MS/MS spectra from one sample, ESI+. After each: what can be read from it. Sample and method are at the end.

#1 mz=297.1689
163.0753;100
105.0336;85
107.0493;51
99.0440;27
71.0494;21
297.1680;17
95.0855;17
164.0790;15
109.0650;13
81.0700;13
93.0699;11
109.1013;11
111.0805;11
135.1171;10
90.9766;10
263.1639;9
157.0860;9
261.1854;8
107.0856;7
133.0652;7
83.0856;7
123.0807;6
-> Likely formula C16H24O5 ([M+H]+, ion C16H25O5+). A better scan would help confirm this. RT 4.2 min.
Ranked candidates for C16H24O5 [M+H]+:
CC(CO)OCC(C)OCC(C)OC(=O)c1ccccc1, p=0.15
2-[2-(2-hydroxypropoxy)propoxy]propyl benzoate, CC(O)COC(C)COC(C)COC(=O)c1ccccc1, p=0.04
other, p=0.81
Peak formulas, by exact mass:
71.0494: C4H7O+
81.0700: C6H9+
83.0856: C6H11+
93.0699: C7H9+
95.0855: C7H11+
99.0440: C5H7O2+
105.0336: C7H5O+
107.0493: C7H7O+
107.0856: C8H11+
109.0650: C7H9O+
109.1013: C8H13+
111.0805: C7H11O+
123.0807: C8H11O+
133.0652: C9H9O+
135.1171: C10H15+
157.0860: C8H13O3+
163.0753: C10H11O2+
297.1680: precursor

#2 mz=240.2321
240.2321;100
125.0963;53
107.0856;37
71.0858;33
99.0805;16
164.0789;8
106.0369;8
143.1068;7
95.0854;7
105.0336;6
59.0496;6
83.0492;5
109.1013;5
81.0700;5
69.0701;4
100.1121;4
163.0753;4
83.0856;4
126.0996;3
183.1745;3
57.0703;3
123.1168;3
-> Ion formula probably C15H30NO+. RT 4.2 min.
Peak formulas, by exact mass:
57.0703: C4H9+
59.0496: C3H7O+
69.0701: C5H9+
71.0858: C5H11+
81.0700: C6H9+
83.0492: C5H7O+
83.0856: C6H11+
95.0854: C7H11+
99.0805: C6H11O+
100.1121: C6H14N+
107.0856: C8H11+
109.1013: C8H13+
123.1168: C9H15+
125.0963: C8H13O+
183.1745: C12H23O+ (C3H7N lost)
240.2321: precursor

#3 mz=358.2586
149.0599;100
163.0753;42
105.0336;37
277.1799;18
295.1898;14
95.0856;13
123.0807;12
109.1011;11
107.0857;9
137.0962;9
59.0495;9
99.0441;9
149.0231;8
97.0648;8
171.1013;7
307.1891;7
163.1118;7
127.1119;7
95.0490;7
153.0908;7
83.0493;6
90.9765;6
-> Ion formula probably C19H36NO5+. RT 4.2 min.
Peak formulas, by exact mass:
59.0495: C3H7O+
83.0493: C5H7O+
95.0490: C6H7O+
95.0856: C7H11+
97.0648: C6H9O+
99.0441: C5H7O2+
105.0336: C7H5O+
107.0857: C8H11+
109.1011: C8H13+
123.0807: C8H11O+
127.1119: C8H15O+
137.0962: C9H13O+
149.0231: C8H5O3+
149.0599: C9H9O2+
153.0908: C9H13O2+
163.0753: C10H11O2+
163.1118: C11H15O+
171.1013: C9H15O3+
277.1799: C17H25O3+ (C2H11NO2 lost)
295.1898: C17H27O4+ (C2H9NO lost)

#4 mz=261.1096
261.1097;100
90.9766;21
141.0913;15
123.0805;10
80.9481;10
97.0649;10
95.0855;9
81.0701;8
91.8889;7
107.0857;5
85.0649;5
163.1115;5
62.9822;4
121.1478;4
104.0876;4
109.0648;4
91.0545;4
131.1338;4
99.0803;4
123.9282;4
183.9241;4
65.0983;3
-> Likely formula C13H18O4 ([M+Na]+, ion C13H18NaO4+). Another ion of the same compound would help confirm this. RT 4.2 min.
Peak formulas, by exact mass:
81.0701: C6H9+
85.0649: C5H9O+
91.0545: C7H7+
95.0855: C7H11+
97.0649: C6H9O+
99.0803: C6H11O+
107.0857: C8H11+
109.0648: C7H9O+
123.0805: C8H11O+
141.0913: C8H13O2+
163.1115: C11H15O+ (C2H3NaO3 lost)
261.1097: precursor

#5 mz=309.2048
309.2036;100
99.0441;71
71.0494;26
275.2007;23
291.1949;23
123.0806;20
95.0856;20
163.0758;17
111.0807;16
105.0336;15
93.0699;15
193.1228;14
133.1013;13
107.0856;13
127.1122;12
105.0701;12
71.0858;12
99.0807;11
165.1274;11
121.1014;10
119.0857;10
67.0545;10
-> Losses from the precursor: H2O to 291.1949. Low-mass fragments fit 165.1274 C11H17O+, 133.1013 C10H13+, 127.1122 C8H15O+, 123.0806 C8H11O+, 121.1014 C9H13+, 119.0857 C9H11+, 111.0807 C7H11O+, 107.0856 C8H11+, 105.0701 C8H9+, 99.0807 C6H11O+, 99.0441 C5H7O2+, 95.0856 C7H11+, 93.0699 C7H9+, 71.0858 C5H11+, 71.0494 C4H7O+, 67.0545 C5H7+. Formula: undetermined. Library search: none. RT 4.3 min.

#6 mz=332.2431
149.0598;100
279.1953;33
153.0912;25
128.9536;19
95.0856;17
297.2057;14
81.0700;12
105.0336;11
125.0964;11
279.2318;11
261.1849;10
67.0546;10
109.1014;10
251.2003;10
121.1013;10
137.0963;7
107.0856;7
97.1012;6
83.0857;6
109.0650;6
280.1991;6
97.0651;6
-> Tentatively 5-oxoheptadecanedioic acid, O=C(O)CCCCCCCCCCCC(=O)CCCC(=O)O or a related isomer (C17H30O5, [M+NH4]+). Likely class: Fatty Acyls. RT 4.3 min.
Ranked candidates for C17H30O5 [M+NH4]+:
9-oxoheptadecanedioic acid, O=C(O)CCCCCCCC(=O)CCCCCCCC(=O)O, p=0.30
5-oxoheptadecanedioic acid, O=C(O)CCCCCCCCCCCC(=O)CCCC(=O)O, p=0.04
6-oxoheptadecanedioic acid, O=C(O)CCCCCCCCCCC(=O)CCCCC(=O)O, p=0.03
other, p=0.63
Peak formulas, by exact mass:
67.0546: C5H7+
81.0700: C6H9+
83.0857: C6H11+
95.0856: C7H11+
97.0651: C6H9O+
97.1012: C7H13+
105.0336: C7H5O+
107.0856: C8H11+
109.0650: C7H9O+
109.1014: C8H13+
121.1013: C9H13+
125.0964: C8H13O+
137.0963: C9H13O+
149.0598: C9H9O2+
153.0912: C9H13O2+
251.2003: C16H27O2+ (CH7NO3 lost)
261.1849: C17H25O2+ (H9NO3 lost)
279.1953: C17H27O3+ (2 H2O + NH3 lost)
297.2057: C17H29O4+ (H2O + NH3 lost)

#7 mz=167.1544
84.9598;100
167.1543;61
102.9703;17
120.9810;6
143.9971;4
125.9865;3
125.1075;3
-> Ion formula probably C10H19N2+. This spectrum alone may not be enough to confirm it. Some main peaks are unassigned, so the spectrum may be mixed. RT 4.3 min.

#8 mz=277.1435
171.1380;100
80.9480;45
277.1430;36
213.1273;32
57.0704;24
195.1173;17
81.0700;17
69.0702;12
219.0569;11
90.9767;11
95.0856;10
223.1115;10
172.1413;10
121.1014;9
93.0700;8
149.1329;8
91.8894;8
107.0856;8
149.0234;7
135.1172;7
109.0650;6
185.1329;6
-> Likely formula C16H20O4 ([M+H]+, ion C16H21O4+). RT 4.3 min.

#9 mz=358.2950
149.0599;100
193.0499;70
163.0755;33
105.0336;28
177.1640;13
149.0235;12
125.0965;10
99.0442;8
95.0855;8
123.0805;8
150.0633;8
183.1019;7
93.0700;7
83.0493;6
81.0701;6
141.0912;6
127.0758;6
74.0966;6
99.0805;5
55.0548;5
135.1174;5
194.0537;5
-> Likely formula C20H36O4 ([M+NH4]+, ion C20H40NO4+). A better scan would help confirm this. RT 4.3 min.
Peak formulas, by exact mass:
55.0548: C4H7+
81.0701: C6H9+
83.0493: C5H7O+
93.0700: C7H9+
95.0855: C7H11+
99.0442: C5H7O2+
99.0805: C6H11O+
105.0336: C7H5O+
123.0805: C8H11O+
125.0965: C8H13O+
127.0758: C7H11O2+
135.1174: C10H15+
141.0912: C8H13O2+
149.0599: C9H9O2+
163.0755: C10H11O2+
177.1640: C13H21+
183.1019: C10H15O3+

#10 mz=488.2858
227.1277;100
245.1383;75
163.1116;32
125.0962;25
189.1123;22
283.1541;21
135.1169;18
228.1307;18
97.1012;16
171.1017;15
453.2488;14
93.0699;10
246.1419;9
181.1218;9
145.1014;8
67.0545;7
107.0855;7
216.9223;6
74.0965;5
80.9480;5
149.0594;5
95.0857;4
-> Ion formula probably C24H42NO9+. RT 4.3 min.
Peak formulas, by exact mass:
67.0545: C5H7+
93.0699: C7H9+
95.0857: C7H11+
97.1012: C7H13+
107.0855: C8H11+
125.0962: C8H13O+
135.1169: C10H15+
145.1014: C11H13+
149.0594: C9H9O2+
163.1116: C11H15O+
171.1017: C9H15O3+
181.1218: C11H17O2+
189.1123: C9H17O4+
227.1277: C12H19O4+
245.1383: C12H21O5+
283.1541: C15H23O5+
453.2488: C24H37O8+ (H2O + NH3 lost)

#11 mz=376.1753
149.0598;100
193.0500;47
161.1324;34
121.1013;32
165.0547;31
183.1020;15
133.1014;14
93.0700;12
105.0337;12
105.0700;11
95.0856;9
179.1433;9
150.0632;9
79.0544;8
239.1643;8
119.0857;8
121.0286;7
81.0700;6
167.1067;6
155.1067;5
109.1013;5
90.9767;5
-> Tentatively Triethylene glycol dibenzoate, O=C(OCCOCCOCCOC(=O)c1ccccc1)c1ccccc1 or a related isomer (C20H22O6, [M+NH4]+). RT 4.3 min.
Ranked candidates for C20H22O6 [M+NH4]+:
Triethylene glycol dibenzoate, O=C(OCCOCCOCCOC(=O)c1ccccc1)c1ccccc1, p=0.25
other, p=0.75
Peak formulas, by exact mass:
79.0544: C6H7+
81.0700: C6H9+
93.0700: C7H9+
95.0856: C7H11+
105.0337: C7H5O+
105.0700: C8H9+
109.1013: C8H13+
119.0857: C9H11+
121.0286: C7H5O2+
121.1013: C9H13+
133.1014: C10H13+
149.0598: C9H9O2+
155.1067: C9H15O2+
161.1324: C12H17+
165.0547: C9H9O3+
167.1067: C10H15O2+
179.1433: C12H19O+
183.1020: C10H15O3+
193.0500: C10H9O4+
239.1643: C14H23O3+

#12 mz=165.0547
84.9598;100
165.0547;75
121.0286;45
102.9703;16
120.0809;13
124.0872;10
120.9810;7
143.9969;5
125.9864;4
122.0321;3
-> Formula: undetermined. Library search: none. RT 4.3 min.

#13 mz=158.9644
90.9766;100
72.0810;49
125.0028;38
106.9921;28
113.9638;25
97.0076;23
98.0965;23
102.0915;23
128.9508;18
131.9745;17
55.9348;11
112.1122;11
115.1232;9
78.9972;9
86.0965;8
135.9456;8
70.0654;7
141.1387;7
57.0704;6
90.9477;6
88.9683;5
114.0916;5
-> Formula: undetermined. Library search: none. RT 4.4 min.

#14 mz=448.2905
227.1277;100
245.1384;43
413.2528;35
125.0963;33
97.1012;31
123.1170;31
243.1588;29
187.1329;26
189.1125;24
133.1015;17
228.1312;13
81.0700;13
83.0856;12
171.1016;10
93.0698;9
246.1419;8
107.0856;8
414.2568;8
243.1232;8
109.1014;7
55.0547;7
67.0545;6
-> Ion formula probably C22H42NO8+. RT 4.4 min.
Peak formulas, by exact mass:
55.0547: C4H7+
67.0545: C5H7+
81.0700: C6H9+
83.0856: C6H11+
93.0698: C7H9+
97.1012: C7H13+
107.0856: C8H11+
109.1014: C8H13+
123.1170: C9H15+
125.0963: C8H13O+
133.1015: C10H13+
171.1016: C9H15O3+
187.1329: C10H19O3+
189.1125: C9H17O4+
227.1277: C12H19O4+
243.1232: C12H19O5+
243.1588: C13H23O4+
245.1384: C12H21O5+
413.2528: C22H37O7+ (H2O + NH3 lost)

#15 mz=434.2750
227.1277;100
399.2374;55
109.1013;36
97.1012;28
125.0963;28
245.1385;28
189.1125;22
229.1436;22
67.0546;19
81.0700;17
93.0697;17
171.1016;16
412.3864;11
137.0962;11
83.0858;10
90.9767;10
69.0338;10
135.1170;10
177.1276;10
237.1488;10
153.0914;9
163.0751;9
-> Ion formula probably C21H40NO8+. RT 4.4 min.
Peak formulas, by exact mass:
67.0546: C5H7+
69.0338: C4H5O+
81.0700: C6H9+
83.0858: C6H11+
93.0697: C7H9+
97.1012: C7H13+
109.1013: C8H13+
125.0963: C8H13O+
135.1170: C10H15+
137.0962: C9H13O+
153.0914: C9H13O2+
163.0751: C10H11O2+
171.1016: C9H15O3+
177.1276: C12H17O+
189.1125: C9H17O4+
227.1277: C12H19O4+
229.1436: C12H21O4+
237.1488: C14H21O3+
245.1385: C12H21O5+
399.2374: C21H35O7+ (H2O + NH3 lost)

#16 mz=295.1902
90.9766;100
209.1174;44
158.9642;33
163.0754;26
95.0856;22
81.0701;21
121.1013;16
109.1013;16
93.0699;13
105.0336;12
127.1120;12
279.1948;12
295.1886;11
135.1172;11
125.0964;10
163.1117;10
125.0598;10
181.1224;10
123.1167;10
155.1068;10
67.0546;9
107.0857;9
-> Ion formula probably C17H27O4+. RT 4.4 min.
Peak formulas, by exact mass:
67.0546: C5H7+
81.0701: C6H9+
93.0699: C7H9+
95.0856: C7H11+
105.0336: C7H5O+
107.0857: C8H11+
109.1013: C8H13+
121.1013: C9H13+
123.1167: C9H15+
125.0598: C7H9O2+
125.0964: C8H13O+
127.1120: C8H15O+
135.1172: C10H15+
155.1068: C9H15O2+
163.0754: C10H11O2+
163.1117: C11H15O+
181.1224: C11H17O2+
209.1174: C12H17O3+ (C5H10O lost)
295.1886: precursor

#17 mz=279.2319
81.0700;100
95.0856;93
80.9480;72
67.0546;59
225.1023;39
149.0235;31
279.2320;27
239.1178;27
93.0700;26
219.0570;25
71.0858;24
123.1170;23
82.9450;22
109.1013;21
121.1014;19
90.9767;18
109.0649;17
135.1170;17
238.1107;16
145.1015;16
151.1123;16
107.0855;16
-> A weak lead: FA 18:2;O, C18H32O3, [M+H-H2O]+. RT 4.4 min.
Peak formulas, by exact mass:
67.0546: C5H7+
71.0858: C5H11+
81.0700: C6H9+
93.0700: C7H9+
95.0856: C7H11+
107.0855: C8H11+
109.0649: C7H9O+
109.1013: C8H13+
121.1014: C9H13+
123.1170: C9H15+
135.1170: C10H15+
145.1015: C11H13+
151.1123: C10H15O+
279.2320: precursor

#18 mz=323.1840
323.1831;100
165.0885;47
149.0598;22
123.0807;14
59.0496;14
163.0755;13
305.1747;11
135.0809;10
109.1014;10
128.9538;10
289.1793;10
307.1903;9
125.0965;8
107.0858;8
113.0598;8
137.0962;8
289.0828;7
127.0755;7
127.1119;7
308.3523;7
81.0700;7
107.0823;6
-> Losses from the precursor: H2O to 305.1747. Low-mass fragments fit 137.0962 C9H13O+, 135.0809 C9H11O+, 127.1119 C8H15O+, 127.0755 C7H11O2+, 125.0965 C8H13O+, 123.0807 C8H11O+, 113.0598 C6H9O2+, 109.1014 C8H13+, 107.0858 C8H11+, 81.0700 C6H9+, 59.0496 C3H7O+. Formula: undetermined. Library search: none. RT 4.4 min.

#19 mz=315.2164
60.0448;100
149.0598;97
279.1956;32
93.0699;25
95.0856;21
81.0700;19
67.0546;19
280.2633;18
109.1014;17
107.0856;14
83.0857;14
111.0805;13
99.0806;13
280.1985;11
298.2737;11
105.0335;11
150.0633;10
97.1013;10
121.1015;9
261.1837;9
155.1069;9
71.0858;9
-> Likely formula C17H30O5 ([M+H]+, ion C17H31O5+). RT 4.4 min.
Peak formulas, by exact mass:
67.0546: C5H7+
71.0858: C5H11+
81.0700: C6H9+
83.0857: C6H11+
93.0699: C7H9+
95.0856: C7H11+
97.1013: C7H13+
99.0806: C6H11O+
105.0335: C7H5O+
107.0856: C8H11+
109.1014: C8H13+
111.0805: C7H11O+
121.1015: C9H13+
149.0598: C9H9O2+
155.1069: C9H15O2+
279.1956: C17H27O3+ (2 H2O lost)

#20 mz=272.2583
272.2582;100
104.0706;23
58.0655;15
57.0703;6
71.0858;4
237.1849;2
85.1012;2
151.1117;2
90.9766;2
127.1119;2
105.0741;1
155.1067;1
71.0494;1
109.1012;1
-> [M+H]+ of C16H33NO2; probably 2-(Dodecyldimethylammonio)acetate, CCCCCCCCCCCC[N+](C)(C)CC(=O)[O-] or a near isomer. Likely class: Carboxylic acids and derivatives. RT 4.4 min.
Ranked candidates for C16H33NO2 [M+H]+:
2-(Dodecyldimethylammonio)acetate, CCCCCCCCCCCC[N+](C)(C)CC(=O)[O-], p=0.81
other, p=0.19
Peak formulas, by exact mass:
57.0703: C4H9+
58.0655: C3H8N+
71.0858: C5H11+
85.1012: C6H13+
104.0706: C4H10NO2+
127.1119: C8H15O+
272.2582: precursor

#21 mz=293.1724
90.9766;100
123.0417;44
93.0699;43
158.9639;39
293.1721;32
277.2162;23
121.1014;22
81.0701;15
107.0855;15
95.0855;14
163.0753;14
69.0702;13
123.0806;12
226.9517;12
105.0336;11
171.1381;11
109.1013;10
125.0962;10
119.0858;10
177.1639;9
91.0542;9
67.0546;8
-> Likely formula C15H26O4 ([M+Na]+, ion C15H26NaO4+). Another ion of the same compound would help confirm this. RT 4.4 min.
Peak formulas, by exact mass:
67.0546: C5H7+
69.0702: C5H9+
81.0701: C6H9+
91.0542: C7H7+
93.0699: C7H9+
95.0855: C7H11+
105.0336: C7H5O+
107.0855: C8H11+
109.1013: C8H13+
119.0858: C9H11+
121.1014: C9H13+
123.0417: C5H8NaO2+
123.0806: C8H11O+
125.0962: C8H13O+
171.1381: C10H19O2+
177.1639: C13H21+
293.1721: precursor

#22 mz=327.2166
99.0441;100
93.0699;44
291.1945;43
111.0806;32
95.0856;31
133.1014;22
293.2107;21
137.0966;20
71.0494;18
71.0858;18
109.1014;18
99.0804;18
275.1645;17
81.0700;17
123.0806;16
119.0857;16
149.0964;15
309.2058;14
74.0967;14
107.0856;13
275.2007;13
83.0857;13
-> Likely formula C18H30O5 ([M+H]+, ion C18H31O5+). RT 4.5 min.
Peak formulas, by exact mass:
71.0494: C4H7O+
71.0858: C5H11+
81.0700: C6H9+
83.0857: C6H11+
93.0699: C7H9+
95.0856: C7H11+
99.0441: C5H7O2+
99.0804: C6H11O+
107.0856: C8H11+
109.1014: C8H13+
111.0806: C7H11O+
119.0857: C9H11+
123.0806: C8H11O+
133.1014: C10H13+
137.0966: C9H13O+
149.0964: C10H13O+
275.1645: C17H23O3+ (CH8O2 lost)
309.2058: C18H29O4+ (H2O lost)

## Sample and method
Species: Homo sapiens
Mass spectrometer: Q Exactive
Study design: Pilot test of skin swab samples from people analysed by untargeted LC-MS/MS.
Preparation in this study: Swab extracts dissolved in methanol:water (50:50); 5 ul injection; Q Exactive Thermo mass spectrometer, LC-MS/MS.
Material: skin swab
Method: Q Exactive, LC-MS/MS
Extract: methanol:water (50:50)
Data set: CMI Loreal pilot swab samples test
Repository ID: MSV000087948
